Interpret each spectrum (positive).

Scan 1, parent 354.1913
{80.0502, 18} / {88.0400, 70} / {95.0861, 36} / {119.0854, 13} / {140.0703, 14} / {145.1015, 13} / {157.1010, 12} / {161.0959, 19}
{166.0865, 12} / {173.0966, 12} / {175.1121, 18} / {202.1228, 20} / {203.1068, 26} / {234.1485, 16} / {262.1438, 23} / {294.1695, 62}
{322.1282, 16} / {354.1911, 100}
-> C18H28NO6+; most likely C18H27NO6 as [M+H]+. No structure assigned. Eluted at 5.9 min.
Assigned peaks: m/z 80.0502 C5H6N+ | m/z 88.0400 C3H6NO2+ | m/z 95.0861 C7H11+ | m/z 119.0854 C9H11+ | m/z 140.0703 C7H10NO2+ | m/z 145.1015 C11H13+ | m/z 157.1010 C12H13+ | m/z 161.0959 C11H13O+ | m/z 166.0865 C9H12NO2+ | m/z 173.0966 C12H13O+ | m/z 175.1121 C12H15O+ | m/z 202.1228 C13H16NO+ | m/z 203.1068 C13H15O2+ | m/z 262.1438 C15H20NO3+ (loss of C3H8O3) | m/z 354.1911 C18H28NO6+ precursor

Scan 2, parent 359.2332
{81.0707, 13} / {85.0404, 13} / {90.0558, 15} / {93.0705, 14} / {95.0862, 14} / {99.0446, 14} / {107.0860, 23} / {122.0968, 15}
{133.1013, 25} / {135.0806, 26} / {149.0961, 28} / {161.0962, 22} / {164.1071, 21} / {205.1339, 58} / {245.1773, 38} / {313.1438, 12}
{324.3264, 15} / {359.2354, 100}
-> Ion formula probably C21H31N2O3+. Eluted at 5.9 min.
Assigned peaks: m/z 81.0707 C6H9+ | m/z 85.0404 C3H5N2O+ | m/z 90.0558 C3H8NO2+ | m/z 93.0705 C7H9+ | m/z 95.0862 C7H11+ | m/z 99.0446 C5H7O2+ | m/z 107.0860 C8H11+ | m/z 122.0968 C8H12N+ | m/z 135.0806 C9H11O+ | m/z 149.0961 C10H13O+ | m/z 161.0962 C11H13O+ | m/z 164.1071 C10H14NO+ | m/z 205.1339 C12H17N2O+ | m/z 245.1773 C16H23NO+• | m/z 359.2354 C21H31N2O3+ precursor

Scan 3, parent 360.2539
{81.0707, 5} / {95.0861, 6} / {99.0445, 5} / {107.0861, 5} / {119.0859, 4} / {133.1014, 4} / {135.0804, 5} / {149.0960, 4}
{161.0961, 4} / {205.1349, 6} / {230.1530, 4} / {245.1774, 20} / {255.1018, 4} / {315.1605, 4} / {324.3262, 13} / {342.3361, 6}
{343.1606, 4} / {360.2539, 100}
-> Ion formula probably C22H34NO3+. Eluted at 5.9 min.
Assigned peaks: m/z 81.0707 C6H9+ | m/z 95.0861 C7H11+ | m/z 99.0445 C5H7O2+ | m/z 107.0861 C8H11+ | m/z 119.0859 C9H11+ | m/z 135.0804 C9H11O+ | m/z 149.0960 C10H13O+ | m/z 161.0961 C11H13O+ | m/z 245.1774 C16H23NO+• | m/z 360.2539 C22H34NO3+ precursor

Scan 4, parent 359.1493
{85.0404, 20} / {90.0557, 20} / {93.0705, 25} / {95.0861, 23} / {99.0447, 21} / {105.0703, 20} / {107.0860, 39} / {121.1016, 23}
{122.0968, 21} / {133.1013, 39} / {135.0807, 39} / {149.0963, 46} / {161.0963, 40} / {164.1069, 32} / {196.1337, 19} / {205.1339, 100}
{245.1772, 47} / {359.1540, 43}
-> C20H23O6+; most likely C20H22O6 as [M+H]+. No structure assigned. Eluted at 6.0 min.
Assigned peaks: m/z 93.0705 C7H9+ | m/z 95.0861 C7H11+ | m/z 99.0447 C5H7O2+ | m/z 105.0703 C8H9+ | m/z 107.0860 C8H11+ | m/z 135.0807 C9H11O+ | m/z 149.0963 C10H13O+ | m/z 161.0963 C11H13O+ | m/z 359.1540 C20H23O6+ precursor

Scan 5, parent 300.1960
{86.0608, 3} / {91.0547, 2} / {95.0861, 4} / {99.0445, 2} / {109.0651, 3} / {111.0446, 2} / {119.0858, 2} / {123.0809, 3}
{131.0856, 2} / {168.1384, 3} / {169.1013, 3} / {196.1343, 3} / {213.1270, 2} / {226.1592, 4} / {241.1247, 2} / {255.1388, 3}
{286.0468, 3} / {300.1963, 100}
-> C19H26NO2+; most likely C19H25NO2 as [M+H]+. No structure assigned. Eluted at 6.0 min.
Assigned peaks: m/z 86.0608 C4H8NO+ | m/z 91.0547 C7H7+ | m/z 95.0861 C7H11+ | m/z 99.0445 C5H7O2+ | m/z 109.0651 C7H9O+ | m/z 111.0446 C6H7O2+ | m/z 119.0858 C9H11+ | m/z 131.0856 C10H11+ | m/z 168.1384 C10H18NO+ | m/z 169.1013 C13H13+ | m/z 196.1343 C11H18NO2+ | m/z 226.1592 C16H20N+ (loss of C3H6O2) | m/z 255.1388 C17H19O2+ (loss of C2H7N) | m/z 300.1963 C19H26NO2+ precursor

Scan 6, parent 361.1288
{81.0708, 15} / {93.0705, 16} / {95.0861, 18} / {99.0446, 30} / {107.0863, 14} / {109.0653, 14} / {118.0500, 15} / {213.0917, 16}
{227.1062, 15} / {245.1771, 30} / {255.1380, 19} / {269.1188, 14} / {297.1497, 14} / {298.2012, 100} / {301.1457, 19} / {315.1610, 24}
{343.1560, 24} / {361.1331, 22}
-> Ion formula probably C19H21O7+. Eluted at 6.0 min.

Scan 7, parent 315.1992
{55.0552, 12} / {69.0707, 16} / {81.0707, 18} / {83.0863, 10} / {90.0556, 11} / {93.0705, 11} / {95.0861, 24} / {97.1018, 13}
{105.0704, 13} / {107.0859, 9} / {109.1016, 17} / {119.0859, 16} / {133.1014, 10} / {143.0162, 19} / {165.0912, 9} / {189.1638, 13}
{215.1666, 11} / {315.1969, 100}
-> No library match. No formula scored well. Low-mass fragments fit 109.1016 C8H13+, 107.0859 C8H11+, 105.0704 C8H9+, 97.1018 C7H13+, 95.0861 C7H11+, 93.0705 C7H9+, 90.0556 C3H8NO2+, 83.0863 C6H11+, 81.0707 C6H9+. Eluted at 6.0 min.

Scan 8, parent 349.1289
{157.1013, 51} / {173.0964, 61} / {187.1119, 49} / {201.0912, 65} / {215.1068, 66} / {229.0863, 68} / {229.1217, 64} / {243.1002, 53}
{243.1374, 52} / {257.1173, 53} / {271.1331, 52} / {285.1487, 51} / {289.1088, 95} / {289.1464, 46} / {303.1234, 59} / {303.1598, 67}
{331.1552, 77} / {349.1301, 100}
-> Ion formula probably C18H21O7+. Eluted at 6.1 min.
Assigned peaks: m/z 157.1013 C12H13+ | m/z 173.0964 C12H13O+ | m/z 187.1119 C13H15O+ | m/z 201.0912 C13H13O2+ | m/z 215.1068 C14H15O2+ | m/z 229.0863 C14H13O3+ | m/z 257.1173 C16H17O3+ (loss of C2H4O4) | m/z 271.1331 C17H19O3+ (loss of CH2O4) | m/z 289.1088 C16H17O5+ (loss of C2H4O2) | m/z 303.1234 C17H19O5+ (loss of CH2O2) | m/z 349.1301 C18H21O7+ precursor

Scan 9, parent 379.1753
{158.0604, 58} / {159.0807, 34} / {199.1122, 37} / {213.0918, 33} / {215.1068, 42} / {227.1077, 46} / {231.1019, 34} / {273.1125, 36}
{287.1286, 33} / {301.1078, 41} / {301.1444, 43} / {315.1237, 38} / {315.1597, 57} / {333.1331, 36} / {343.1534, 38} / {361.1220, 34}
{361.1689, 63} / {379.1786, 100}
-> C20H27O7+; most likely C20H26O7 as [M+H]+. No structure assigned. Eluted at 6.1 min.
Assigned peaks: m/z 159.0807 C11H11O+ | m/z 199.1122 C14H15O+ | m/z 213.0918 C14H13O2+ | m/z 215.1068 C14H15O2+ | m/z 227.1077 C15H15O2+ | m/z 231.1019 C14H15O3+ | m/z 273.1125 C16H17O4+ | m/z 287.1286 C17H19O4+ (loss of C3H8O3) | m/z 301.1078 C17H17O5+ (loss of C3H10O2) | m/z 301.1444 C18H21O4+ (loss of C2H6O3) | m/z 315.1237 C18H19O5+ (loss of C2H8O2) | m/z 315.1597 C19H23O4+ (loss of CH2O2 + H2O) | m/z 333.1331 C18H21O6+ (loss of C2H6O) | m/z 379.1786 C20H27O7+ precursor

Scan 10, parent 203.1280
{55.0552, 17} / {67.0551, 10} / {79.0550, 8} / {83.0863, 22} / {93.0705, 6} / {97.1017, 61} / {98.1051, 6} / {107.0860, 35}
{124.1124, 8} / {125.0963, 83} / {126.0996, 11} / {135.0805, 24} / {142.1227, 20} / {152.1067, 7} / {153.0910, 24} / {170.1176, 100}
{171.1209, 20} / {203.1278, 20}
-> Ion formula C10H19O4+; adduct and structure open. Eluted at 6.1 min.
Assigned peaks: m/z 55.0552 C4H7+ | m/z 67.0551 C5H7+ | m/z 79.0550 C6H7+ | m/z 83.0863 C6H11+ | m/z 93.0705 C7H9+ | m/z 97.1017 C7H13+ | m/z 107.0860 C8H11+ (loss of C2H8O4) | m/z 125.0963 C8H13O+ (loss of C2H6O3) | m/z 135.0805 C9H11O+ (loss of CH8O3) | m/z 153.0910 C9H13O2+ (loss of CH6O2) | m/z 203.1278 C10H19O4+ precursor

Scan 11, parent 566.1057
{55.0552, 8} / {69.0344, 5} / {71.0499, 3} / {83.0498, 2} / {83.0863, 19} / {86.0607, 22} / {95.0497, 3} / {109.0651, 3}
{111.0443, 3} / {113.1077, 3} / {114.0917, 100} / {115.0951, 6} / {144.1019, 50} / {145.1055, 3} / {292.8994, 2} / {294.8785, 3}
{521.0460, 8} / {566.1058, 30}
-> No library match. No formula scored well. Low-mass fragments fit 114.0917 C6H12NO+, 86.0607 C4H8NO+, 83.0863 C6H11+. Eluted at 6.1 min.

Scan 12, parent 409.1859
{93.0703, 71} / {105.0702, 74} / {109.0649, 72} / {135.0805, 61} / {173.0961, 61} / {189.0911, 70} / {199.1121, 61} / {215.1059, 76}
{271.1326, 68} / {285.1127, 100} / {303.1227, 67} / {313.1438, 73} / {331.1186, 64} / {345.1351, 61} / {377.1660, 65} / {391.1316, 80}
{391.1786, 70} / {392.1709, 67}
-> C21H29O8+; most likely C21H28O8 as [M+H]+. No structure assigned. Eluted at 6.1 min.
Assigned peaks: m/z 93.0703 C7H9+ | m/z 105.0702 C8H9+ | m/z 109.0649 C7H9O+ | m/z 135.0805 C9H11O+ | m/z 173.0961 C12H13O+ | m/z 189.0911 C12H13O2+ | m/z 199.1121 C14H15O+ | m/z 303.1227 C17H19O5+ | m/z 313.1438 C19H21O4+ (loss of C2H8O4) | m/z 331.1186 C18H19O6+ (loss of C3H10O2) | m/z 345.1351 C19H21O6+ (loss of C2H8O2)

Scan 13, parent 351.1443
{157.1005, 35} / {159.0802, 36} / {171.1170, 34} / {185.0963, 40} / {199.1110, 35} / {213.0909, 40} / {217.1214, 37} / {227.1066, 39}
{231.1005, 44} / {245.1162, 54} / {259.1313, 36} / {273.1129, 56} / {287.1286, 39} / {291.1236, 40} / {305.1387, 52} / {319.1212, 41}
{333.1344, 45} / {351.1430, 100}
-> C18H23O7+; most likely C18H22O7 as [M+H]+. No structure assigned. Eluted at 6.1 min.
Assigned peaks: m/z 159.0802 C11H11O+ | m/z 171.1170 C13H15+ | m/z 185.0963 C13H13O+ | m/z 213.0909 C14H13O2+ | m/z 227.1066 C15H15O2+ | m/z 273.1129 C16H17O4+ (loss of C2H6O3) | m/z 287.1286 C17H19O4+ (loss of CH2O2 + H2O) | m/z 291.1236 C16H19O5+ (loss of C2H4O2) | m/z 305.1387 C17H21O5+ (loss of CH2O2) | m/z 333.1344 C18H21O6+ (loss of H2O) | m/z 351.1430 C18H23O7+ precursor

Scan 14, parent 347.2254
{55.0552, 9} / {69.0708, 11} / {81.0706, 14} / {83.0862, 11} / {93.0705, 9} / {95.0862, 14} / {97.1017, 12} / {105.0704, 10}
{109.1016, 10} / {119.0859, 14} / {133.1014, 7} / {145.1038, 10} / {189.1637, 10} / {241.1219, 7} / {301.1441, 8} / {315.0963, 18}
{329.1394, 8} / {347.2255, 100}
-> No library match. No formula scored well. Low-mass fragments fit 119.0859 C9H11+, 109.1016 C8H13+, 105.0704 C8H9+, 97.1017 C7H13+, 95.0862 C7H11+, 93.0705 C7H9+, 83.0862 C6H11+, 81.0706 C6H9+. Eluted at 6.1 min.

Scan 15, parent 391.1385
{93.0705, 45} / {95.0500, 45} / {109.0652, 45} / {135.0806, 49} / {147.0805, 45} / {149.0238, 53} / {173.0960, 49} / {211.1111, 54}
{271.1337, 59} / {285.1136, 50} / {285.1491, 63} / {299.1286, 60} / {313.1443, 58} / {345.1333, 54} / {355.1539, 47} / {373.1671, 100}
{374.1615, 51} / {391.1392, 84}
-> Ion formula probably C20H23O8+. Eluted at 6.1 min.
Assigned peaks: m/z 93.0705 C7H9+ | m/z 95.0500 C6H7O+ | m/z 109.0652 C7H9O+ | m/z 135.0806 C9H11O+ | m/z 147.0805 C10H11O+ | m/z 149.0238 C8H5O3+ | m/z 173.0960 C12H13O+ | m/z 271.1337 C17H19O3+ | m/z 285.1136 C17H17O4+ | m/z 285.1491 C18H21O3+ | m/z 299.1286 C18H19O4+ (loss of C2H4O4) | m/z 313.1443 C19H21O4+ (loss of CH2O4) | m/z 345.1333 C19H21O6+ (loss of CH2O2) | m/z 391.1392 C20H23O8+ precursor

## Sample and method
Source given for the study: environmental samples
Preparation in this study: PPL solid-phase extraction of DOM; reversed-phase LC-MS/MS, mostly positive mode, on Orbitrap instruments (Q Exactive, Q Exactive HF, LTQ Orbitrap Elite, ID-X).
Extract: PPL solid-phase extraction
Method: laboratory 12
Material: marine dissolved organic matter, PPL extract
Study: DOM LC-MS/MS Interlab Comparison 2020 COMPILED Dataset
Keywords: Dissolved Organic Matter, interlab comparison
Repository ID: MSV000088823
